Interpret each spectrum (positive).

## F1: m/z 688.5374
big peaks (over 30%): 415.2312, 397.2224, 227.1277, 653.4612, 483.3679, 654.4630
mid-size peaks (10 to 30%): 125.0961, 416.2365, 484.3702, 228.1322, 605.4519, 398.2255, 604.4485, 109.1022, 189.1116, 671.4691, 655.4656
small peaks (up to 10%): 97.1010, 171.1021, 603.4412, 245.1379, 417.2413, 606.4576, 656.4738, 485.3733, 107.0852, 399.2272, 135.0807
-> Best ion formula, uncertain: C38H74NO9+. Some main peaks are unassigned, so the spectrum may be mixed. Eluted at 494 s.

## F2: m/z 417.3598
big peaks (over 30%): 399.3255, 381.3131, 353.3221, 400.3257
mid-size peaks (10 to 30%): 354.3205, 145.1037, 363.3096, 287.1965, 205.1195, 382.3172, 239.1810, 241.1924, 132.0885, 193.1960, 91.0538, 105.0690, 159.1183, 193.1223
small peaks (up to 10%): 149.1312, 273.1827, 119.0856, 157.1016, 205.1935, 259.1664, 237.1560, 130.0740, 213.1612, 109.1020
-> Best ion formula, uncertain: C24H49O5+. The call may need more than this one scan. Some main peaks are unassigned, so the spectrum may be mixed. Eluted at 477 s.

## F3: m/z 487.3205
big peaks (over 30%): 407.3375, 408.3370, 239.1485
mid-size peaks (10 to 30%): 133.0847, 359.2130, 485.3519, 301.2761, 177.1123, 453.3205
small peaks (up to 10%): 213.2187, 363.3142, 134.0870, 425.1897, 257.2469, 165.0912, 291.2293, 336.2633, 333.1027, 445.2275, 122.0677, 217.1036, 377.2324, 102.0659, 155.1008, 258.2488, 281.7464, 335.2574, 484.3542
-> Best ion formula, uncertain: C24H48NaO8+. Another ion of the same compound would help confirm this. Estimated probability 0.51. Eluted at 387 s.

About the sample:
Organism or sample type: Homo sapiens
Acquired on: maXis
Study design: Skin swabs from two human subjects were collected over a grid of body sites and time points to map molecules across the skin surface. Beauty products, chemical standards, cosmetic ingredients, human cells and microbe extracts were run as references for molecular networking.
Sample metadata: material: skin swab
Data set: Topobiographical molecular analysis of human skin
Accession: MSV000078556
